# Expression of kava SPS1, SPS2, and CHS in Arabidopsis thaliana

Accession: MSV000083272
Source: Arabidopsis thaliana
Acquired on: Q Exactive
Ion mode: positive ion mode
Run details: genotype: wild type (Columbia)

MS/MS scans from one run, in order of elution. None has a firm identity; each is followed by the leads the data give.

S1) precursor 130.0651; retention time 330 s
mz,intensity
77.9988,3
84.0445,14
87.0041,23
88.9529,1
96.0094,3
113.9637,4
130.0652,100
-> Best ion formula, uncertain: C9H8N+.

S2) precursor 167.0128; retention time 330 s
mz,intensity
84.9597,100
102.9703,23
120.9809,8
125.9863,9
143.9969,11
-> Likely inorganic or metal-containing ion. Estimated probability 0.80.

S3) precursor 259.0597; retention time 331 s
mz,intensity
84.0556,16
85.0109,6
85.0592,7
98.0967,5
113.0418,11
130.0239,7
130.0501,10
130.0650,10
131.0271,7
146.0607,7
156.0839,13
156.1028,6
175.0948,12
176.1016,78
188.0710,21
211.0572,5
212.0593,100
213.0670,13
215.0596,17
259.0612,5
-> Low-mass fragments fit 130.0501 C5H8NO3+, 84.0556 C3H6N3+. No formula scored well. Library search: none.

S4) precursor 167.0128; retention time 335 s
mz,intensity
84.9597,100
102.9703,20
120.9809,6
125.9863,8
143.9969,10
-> Likely inorganic or metal-containing ion. Estimated probability 0.80.

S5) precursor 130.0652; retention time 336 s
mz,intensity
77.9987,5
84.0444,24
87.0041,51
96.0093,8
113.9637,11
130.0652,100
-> Best ion formula, uncertain: C9H8N+.

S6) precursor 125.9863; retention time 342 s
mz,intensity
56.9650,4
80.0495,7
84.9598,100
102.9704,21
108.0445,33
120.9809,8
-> Probably not a sample metabolite as such: calcium adduct ion, CaC3H4NO2+. Estimated probability 0.65.

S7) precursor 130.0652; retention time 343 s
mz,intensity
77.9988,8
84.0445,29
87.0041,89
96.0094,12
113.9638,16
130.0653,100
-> Best ion formula, uncertain: C9H8N+. Some main peaks are unassigned, so the spectrum may be mixed.

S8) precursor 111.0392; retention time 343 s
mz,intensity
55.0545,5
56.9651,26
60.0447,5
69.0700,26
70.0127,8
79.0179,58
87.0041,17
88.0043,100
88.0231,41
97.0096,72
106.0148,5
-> No formula scored well. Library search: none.

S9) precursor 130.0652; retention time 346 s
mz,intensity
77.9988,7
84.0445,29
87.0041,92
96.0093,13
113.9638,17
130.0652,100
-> Best ion formula, uncertain: C9H8N+. Some main peaks are unassigned, so the spectrum may be mixed.

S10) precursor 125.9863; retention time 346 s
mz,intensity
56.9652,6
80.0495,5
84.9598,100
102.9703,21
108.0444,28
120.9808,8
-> Probably not a sample metabolite as such: calcium adduct ion, CaC3H4NO2+. Estimated probability 0.65.

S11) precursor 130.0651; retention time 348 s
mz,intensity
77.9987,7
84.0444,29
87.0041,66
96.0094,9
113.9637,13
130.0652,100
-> Best ion formula, uncertain: C9H8N+. May be an in-source fragment. Some main peaks are unassigned, so the spectrum may be mixed.

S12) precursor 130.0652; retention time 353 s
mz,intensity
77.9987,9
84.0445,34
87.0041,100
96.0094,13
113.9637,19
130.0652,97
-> Best ion formula, uncertain: C9H8N+. May be an in-source fragment. Some main peaks are unassigned, so the spectrum may be mixed.

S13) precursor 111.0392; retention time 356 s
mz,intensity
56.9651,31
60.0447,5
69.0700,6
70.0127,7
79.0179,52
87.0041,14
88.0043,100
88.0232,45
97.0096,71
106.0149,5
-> No formula scored well. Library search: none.

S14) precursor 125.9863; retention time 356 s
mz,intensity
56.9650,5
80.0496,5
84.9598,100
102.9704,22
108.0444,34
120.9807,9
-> Probably not a sample metabolite as such: calcium adduct ion, CaC3H4NO2+. Estimated probability 0.65.

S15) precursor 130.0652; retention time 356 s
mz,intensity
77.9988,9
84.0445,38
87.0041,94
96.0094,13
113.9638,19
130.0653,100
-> Best ion formula, uncertain: C9H8N+. May be an in-source fragment. Some main peaks are unassigned, so the spectrum may be mixed.

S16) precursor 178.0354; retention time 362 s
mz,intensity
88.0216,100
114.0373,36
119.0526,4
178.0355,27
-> [M+H]+ of C6H11NOS2, probably sulforaphane, C[S+]([O-])CCCCN=C=S. Estimated probability 0.88.
Possible structures for C6H11NOS2 [M+H]+ (probability): sulforaphane, C[S+]([O-])CCCCN=C=S, p=0.88; 1-isothiocyanato-3-methylsulfinylbutane, CC(CCN=C=S)S(C)=O, p=0.04; other, p=0.08
Peaks: m/z 178.0355 C6H12NOS2+ (precursor); m/z 119.0526 C5H11OS+ (*CCCC[S+](C)[O-]); m/z 114.0373 C5H8NS+ (*CCCCN=C=S); m/z 88.0216 C3H6NS+

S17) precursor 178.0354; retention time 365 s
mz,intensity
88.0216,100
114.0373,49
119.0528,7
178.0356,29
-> [M+H]+ of C6H11NOS2, probably sulforaphane, C[S+]([O-])CCCCN=C=S. Estimated probability 0.88.
Possible structures for C6H11NOS2 [M+H]+ (probability): sulforaphane, C[S+]([O-])CCCCN=C=S, p=0.88; 1-isothiocyanato-3-methylsulfinylbutane, CC(CCN=C=S)S(C)=O, p=0.04; other, p=0.08
Peaks: m/z 178.0356 C6H12NOS2+ (precursor); m/z 119.0528 C5H11OS+ (*CCCC[S+](C)[O-]); m/z 114.0373 C5H8NS+ (*CCCCN=C=S); m/z 88.0216 C3H6NS+

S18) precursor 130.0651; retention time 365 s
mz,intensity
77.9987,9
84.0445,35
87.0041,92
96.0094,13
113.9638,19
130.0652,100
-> Best ion formula, uncertain: C9H8N+. Some main peaks are unassigned, so the spectrum may be mixed.

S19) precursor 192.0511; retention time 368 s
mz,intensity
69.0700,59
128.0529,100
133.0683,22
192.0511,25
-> [M+H]+ of C7H13NOS2, probably 1-isothiocyanato-5-(methylsulfinyl)pentane, C[S+]([O-])CCCCCN=C=S. Estimated probability 0.78.
Possible structures for C7H13NOS2 [M+H]+ (probability): 1-isothiocyanato-5-(methylsulfinyl)pentane, C[S+]([O-])CCCCCN=C=S, p=0.78; other, p=0.22
Peaks: m/z 192.0511 C7H14NOS2+ (precursor); m/z 133.0683 C6H13OS+ (*CCCCC[S+](C)[O-]); m/z 128.0529 C6H10NS+ (*CCCCCN=C=S); m/z 69.0700 C5H9+
